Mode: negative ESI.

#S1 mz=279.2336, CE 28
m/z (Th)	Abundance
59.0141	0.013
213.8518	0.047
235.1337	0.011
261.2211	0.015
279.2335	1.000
Tentative composition C18H31O2-. Retention time: 5.7 min.

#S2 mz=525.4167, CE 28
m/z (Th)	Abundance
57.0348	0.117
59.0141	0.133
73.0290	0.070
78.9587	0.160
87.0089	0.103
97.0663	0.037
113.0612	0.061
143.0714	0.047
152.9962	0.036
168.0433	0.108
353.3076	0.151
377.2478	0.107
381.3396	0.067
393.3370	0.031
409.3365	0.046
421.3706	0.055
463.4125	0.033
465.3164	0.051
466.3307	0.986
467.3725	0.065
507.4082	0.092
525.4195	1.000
Tentative composition C31H57O6-. Retention time: 5.7 min.

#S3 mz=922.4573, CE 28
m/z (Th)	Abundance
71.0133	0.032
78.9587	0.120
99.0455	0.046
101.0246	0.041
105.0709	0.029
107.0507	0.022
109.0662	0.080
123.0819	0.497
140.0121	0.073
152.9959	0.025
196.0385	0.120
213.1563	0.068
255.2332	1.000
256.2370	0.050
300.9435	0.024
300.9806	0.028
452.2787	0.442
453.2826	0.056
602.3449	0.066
Fragments with one fitting formula: 123.0819 C8H11O-, 109.0662 C7H9O-. Retention time: 5.5 min.

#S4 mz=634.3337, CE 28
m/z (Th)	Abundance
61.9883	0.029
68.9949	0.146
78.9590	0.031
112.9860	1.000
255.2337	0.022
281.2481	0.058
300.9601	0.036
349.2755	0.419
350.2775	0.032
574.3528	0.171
Tentative composition C28H54NNaO11P-. Another ion of the same compound would help confirm this. Retention time: 5.4 min.
Peak formulas, by exact mass: 349.2755 C22H37O3- | 281.2481 C18H33O2- | 112.9860 C2H2NaO4-

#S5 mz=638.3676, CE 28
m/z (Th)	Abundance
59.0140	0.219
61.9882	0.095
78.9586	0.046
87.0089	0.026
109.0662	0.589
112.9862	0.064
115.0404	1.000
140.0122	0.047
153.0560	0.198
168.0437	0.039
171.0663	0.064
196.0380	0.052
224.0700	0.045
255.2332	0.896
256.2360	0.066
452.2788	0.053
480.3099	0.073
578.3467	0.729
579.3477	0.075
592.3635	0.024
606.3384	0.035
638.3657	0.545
A weak lead: PC 21:1;O, C29H56NO9P, [M+HCOO]-. Retention time: 5.5 min.
Peak formulas, by exact mass: 638.3657 C30H57NO11P- (precursor) | 578.3467 C28H53NO9P- loss of C2H4O2 | 480.3099 C23H47NO7P- | 452.2788 C21H43NO7P- | 255.2332 C16H31O2- | 224.0700 C7H15NO5P- | 196.0380 C5H11NO5P- | 171.0663 C8H11O4- | 153.0560 C8H9O3- | 140.0122 C2H7NO4P- | 115.0404 C5H7O3- | 109.0662 C7H9O- | 78.9586 O3P- | 59.0140 C2H3O2-

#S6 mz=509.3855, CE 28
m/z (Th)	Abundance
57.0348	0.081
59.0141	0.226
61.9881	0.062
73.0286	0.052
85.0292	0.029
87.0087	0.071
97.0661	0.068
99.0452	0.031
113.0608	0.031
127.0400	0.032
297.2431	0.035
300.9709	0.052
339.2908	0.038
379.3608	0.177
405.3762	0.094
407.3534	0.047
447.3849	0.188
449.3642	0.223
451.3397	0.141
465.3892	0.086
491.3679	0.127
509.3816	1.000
Losses from the precursor: C2H4O2 to 449.3642. Candidate ion formulas, none certain: C30H53O6-, score 0.67. Assuming C30H53O6-: fragment formulas: 449.3642 C28H49O4-, 447.3849 C29H51O3-, 407.3534 C26H47O3-, 405.3762 C27H49O2-, 339.2908 C21H39O3-, 297.2431 C18H33O3-, 127.0400 C6H7O3-, 113.0608 C6H9O2-, 99.0452 C5H7O2-, 97.0661 C6H9O-, 87.0087 C3H3O3-, 85.0292 C4H5O2-, 73.0286 C3H5O2-, 59.0141 C2H3O2-, 57.0348 C3H5O-. Retention time: 5.7 min.

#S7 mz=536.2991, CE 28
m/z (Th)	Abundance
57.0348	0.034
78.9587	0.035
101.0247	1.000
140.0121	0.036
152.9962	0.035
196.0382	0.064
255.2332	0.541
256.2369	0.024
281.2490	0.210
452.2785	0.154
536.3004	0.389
Likely the lipid PE 20:1;O (C25H48NO9P, [M-H]-). Retention time: 5.4 min.
Peak formulas, by exact mass: 536.3004 C25H47NO9P- (precursor) | 452.2785 C21H43NO7P- loss of C4H4O2 | 281.2490 C18H33O2- | 255.2332 C16H31O2- | 196.0382 C5H11NO5P- | 101.0247 C4H5O3-

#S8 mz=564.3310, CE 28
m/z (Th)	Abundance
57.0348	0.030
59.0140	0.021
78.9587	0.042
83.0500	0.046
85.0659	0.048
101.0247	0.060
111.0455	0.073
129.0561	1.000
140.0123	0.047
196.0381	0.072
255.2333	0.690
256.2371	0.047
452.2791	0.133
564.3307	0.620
A weak lead: LPE 20:2, C25H48NO7P, [M+CH3COO]-. Another ion of the same compound would help confirm this. Retention time: 5.8 min.
Peak formulas, by exact mass: 564.3307 C27H51NO9P- (precursor) | 452.2791 C21H43NO7P- | 255.2333 C16H31O2- | 196.0381 C5H11NO5P- | 140.0123 C2H7NO4P- | 129.0561 C6H9O3- | 111.0455 C6H7O2- | 101.0247 C4H5O3- | 85.0659 C5H9O- | 83.0500 C5H7O- | 78.9587 O3P-

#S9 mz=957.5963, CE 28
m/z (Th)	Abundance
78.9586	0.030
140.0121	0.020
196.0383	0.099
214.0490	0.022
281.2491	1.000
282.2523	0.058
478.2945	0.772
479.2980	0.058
Tentative composition C46H91N2O14P2-. Likely class: Glycerophospholipids. Retention time: 5.5 min.
Peak formulas, by exact mass: 478.2945 C23H45NO7P- | 281.2491 C18H33O2- | 196.0383 C5H11NO5P-

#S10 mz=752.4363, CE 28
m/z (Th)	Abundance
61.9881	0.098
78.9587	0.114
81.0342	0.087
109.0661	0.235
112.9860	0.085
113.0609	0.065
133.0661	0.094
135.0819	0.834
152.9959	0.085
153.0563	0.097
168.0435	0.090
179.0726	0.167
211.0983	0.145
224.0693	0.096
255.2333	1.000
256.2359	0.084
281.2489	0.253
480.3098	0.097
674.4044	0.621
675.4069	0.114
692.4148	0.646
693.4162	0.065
Ion C36H67NO13P-, likely [M+HCOO]- of C35H66NO11P; structure open. Retention time: 5.5 min.
Peak formulas, by exact mass: 692.4148 C34H63NO11P- loss of C2H4O2 | 674.4044 C34H61NO10P- loss of C2H6O3 | 480.3098 C23H47NO7P- | 281.2489 C18H33O2- | 255.2333 C16H31O2- | 224.0693 C7H15NO5P- | 211.0983 C11H15O4- | 179.0726 C10H11O3- | 168.0435 C4H11NO4P- | 153.0563 C8H9O3- | 152.9959 C3H6O5P- | 135.0819 C9H11O- | 133.0661 C9H9O- | 113.0609 C6H9O2- | 109.0661 C7H9O- | 81.0342 C5H5O- | 78.9587 O3P-

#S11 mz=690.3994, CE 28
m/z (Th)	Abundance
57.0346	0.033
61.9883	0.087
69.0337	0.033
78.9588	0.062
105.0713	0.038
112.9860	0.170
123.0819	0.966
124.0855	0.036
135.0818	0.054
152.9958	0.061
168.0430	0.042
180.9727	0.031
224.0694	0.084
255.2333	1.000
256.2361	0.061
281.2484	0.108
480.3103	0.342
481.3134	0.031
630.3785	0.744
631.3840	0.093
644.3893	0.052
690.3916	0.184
Tentative composition C34H61NO11P-. Retention time: 5.7 min.
Peak formulas, by exact mass: 690.3916 C34H61NO11P- (precursor) | 630.3785 C32H57NO9P- loss of C2H4O2 | 480.3103 C23H47NO7P- | 281.2484 C18H33O2- | 255.2333 C16H31O2- | 224.0694 C7H15NO5P- | 168.0430 C4H11NO4P- | 152.9958 C3H6O5P- | 135.0818 C9H11O- | 123.0819 C8H11O- | 78.9588 O3P-

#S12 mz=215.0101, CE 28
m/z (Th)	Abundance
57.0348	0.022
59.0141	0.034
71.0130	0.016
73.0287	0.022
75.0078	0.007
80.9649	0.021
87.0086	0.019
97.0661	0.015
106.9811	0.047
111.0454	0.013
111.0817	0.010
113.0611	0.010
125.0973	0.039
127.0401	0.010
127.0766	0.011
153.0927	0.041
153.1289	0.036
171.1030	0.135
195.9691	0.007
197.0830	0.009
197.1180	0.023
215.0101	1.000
Fragments with one fitting formula: 127.0401 C6H7O3-, 111.0454 C6H7O2-, 87.0086 C3H3O3-, 59.0141 C2H3O2-, 57.0348 C3H5O-. The spectrum may be mixed. Retention time: 5.4 min.

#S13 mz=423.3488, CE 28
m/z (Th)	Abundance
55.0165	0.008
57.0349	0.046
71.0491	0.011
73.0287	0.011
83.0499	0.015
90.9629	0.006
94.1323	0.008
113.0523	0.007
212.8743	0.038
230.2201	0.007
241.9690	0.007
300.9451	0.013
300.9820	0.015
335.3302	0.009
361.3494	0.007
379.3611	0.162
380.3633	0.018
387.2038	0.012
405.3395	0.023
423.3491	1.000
Tentative composition C26H47O4-. Another ion of the same compound would help confirm this. Retention time: 5.5 min.

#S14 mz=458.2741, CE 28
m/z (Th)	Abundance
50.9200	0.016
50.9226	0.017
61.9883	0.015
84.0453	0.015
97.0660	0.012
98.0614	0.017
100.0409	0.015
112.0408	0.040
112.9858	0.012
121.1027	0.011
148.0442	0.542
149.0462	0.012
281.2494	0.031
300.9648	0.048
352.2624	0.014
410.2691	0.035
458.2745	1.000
Ion C27H40NO3S-, likely [M-H]- of C27H41NO3S; structure open. Likely class: Carboxylic acids and derivatives. Retention time: 5.5 min.
Peak formulas, by exact mass: 458.2745 C27H40NO3S- (precursor) | 410.2691 C26H36NO3- loss of CH4S | 281.2494 C18H33O2- | 148.0442 C5H10NO2S- | 112.0408 C5H6NO2-

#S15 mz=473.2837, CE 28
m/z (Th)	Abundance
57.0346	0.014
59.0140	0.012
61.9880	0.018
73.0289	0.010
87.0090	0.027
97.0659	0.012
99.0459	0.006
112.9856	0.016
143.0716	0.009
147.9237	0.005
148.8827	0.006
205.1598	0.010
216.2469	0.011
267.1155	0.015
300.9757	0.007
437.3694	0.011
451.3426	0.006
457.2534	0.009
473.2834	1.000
Fragments with one fitting formula: 143.0716 C7H11O3-, 99.0459 C5H7O2-, 97.0659 C6H9O-, 87.0090 C3H3O3-, 59.0140 C2H3O2-, 57.0346 C3H5O-. Retention time: 5.7 min.

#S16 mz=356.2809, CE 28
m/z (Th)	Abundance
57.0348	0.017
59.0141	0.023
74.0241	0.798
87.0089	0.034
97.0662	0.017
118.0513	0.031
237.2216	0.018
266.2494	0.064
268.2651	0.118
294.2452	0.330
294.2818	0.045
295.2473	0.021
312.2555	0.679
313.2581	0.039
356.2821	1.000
[M-H]- of C20H39NO4; probably Thr-C16:0, CCCCCCCCCCCCCCCC(=O)NC(C(=O)O)C(C)O or a near isomer. Likely class: Carboxylic acids and derivatives. Retention time: 5.8 min.
Possible structures for C20H39NO4 [M-H]- (probability): 0.83 Thr-C16:0, CCCCCCCCCCCCCCCC(=O)NC(C(=O)O)C(C)O | 0.17 something else
Peak formulas, by exact mass: 356.2821 C20H38NO4- (precursor) | 312.2555 C18H34NO3- loss of C2H4O | 294.2818 C19H36NO- loss of CH2O3 | 294.2452 C18H32NO2- loss of C2H6O2 | 268.2651 C17H34NO- loss of C3H4O3 | 266.2494 C17H32NO- loss of C3H6O3 | 87.0089 C3H3O3- | 74.0241 C2H4NO2-

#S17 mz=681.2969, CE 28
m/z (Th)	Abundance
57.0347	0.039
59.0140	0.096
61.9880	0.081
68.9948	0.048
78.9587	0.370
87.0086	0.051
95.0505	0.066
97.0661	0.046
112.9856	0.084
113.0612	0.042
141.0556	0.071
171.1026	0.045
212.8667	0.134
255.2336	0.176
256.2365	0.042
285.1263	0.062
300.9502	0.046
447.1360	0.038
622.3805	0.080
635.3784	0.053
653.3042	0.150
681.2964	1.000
Losses from the precursor: CO to 653.3042. Fragments with one fitting formula: 113.0612 C6H9O2-, 97.0661 C6H9O-, 95.0505 C6H7O-, 87.0086 C3H3O3-, 59.0140 C2H3O2-, 57.0347 C3H5O-. Retention time: 5.7 min.

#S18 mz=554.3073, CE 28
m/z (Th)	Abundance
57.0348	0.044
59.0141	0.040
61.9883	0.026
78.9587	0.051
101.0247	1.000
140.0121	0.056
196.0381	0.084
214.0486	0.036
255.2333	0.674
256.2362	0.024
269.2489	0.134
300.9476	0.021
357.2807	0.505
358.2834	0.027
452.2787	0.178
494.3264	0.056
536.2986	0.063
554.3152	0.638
Fragments with one fitting formula: 101.0247 C4H5O3-. Candidate ion formulas, none certain: C27H44N3O9-, score 0.10. Retention time: 5.5 min.

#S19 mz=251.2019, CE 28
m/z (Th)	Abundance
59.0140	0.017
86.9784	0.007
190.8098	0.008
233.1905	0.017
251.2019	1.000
Ion C16H27O2-, likely [M-H]- of C16H28O2; structure open. Retention time: 5.6 min.
Peak formulas, by exact mass: 251.2019 C16H27O2- (precursor) | 233.1905 C16H25O- loss of H2O | 59.0140 C2H3O2-

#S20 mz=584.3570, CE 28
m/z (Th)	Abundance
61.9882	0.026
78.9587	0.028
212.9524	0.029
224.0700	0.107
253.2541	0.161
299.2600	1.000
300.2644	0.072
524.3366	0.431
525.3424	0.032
A weak lead: LPC 18:0;O, C26H54NO8P, [M+HCOO]-. Retention time: 5.6 min.
Peak formulas, by exact mass: 524.3366 C25H51NO8P- loss of C2H4O2 | 299.2600 C18H35O3- | 253.2541 C17H33O- | 224.0700 C7H15NO5P-

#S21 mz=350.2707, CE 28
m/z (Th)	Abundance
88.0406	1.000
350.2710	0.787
Likely the lipid FA 18:2 amide of alanine (C21H37NO3, [M-H]-). Retention time: 5.5 min.
Peak formulas, by exact mass: 350.2710 C21H36NO3- (precursor) | 88.0406 C3H6NO2-

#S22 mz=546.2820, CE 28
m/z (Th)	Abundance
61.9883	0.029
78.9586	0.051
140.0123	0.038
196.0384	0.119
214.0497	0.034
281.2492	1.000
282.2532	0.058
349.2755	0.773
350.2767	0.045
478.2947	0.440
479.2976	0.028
Likely the lipid LPE 18:1 (C23H46NO7P, [M-H+HCOONa]-). Another ion of the same compound would help confirm this. Retention time: 5.5 min.
Peak formulas, by exact mass: 478.2947 C23H45NO7P- loss of CHNaO2 | 349.2755 C22H37O3- | 281.2492 C18H33O2- | 78.9586 O3P-

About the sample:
Organism: Mus musculus
Acquired on: Thermo Q Exactive HF hybrid Orbitrap
Preparation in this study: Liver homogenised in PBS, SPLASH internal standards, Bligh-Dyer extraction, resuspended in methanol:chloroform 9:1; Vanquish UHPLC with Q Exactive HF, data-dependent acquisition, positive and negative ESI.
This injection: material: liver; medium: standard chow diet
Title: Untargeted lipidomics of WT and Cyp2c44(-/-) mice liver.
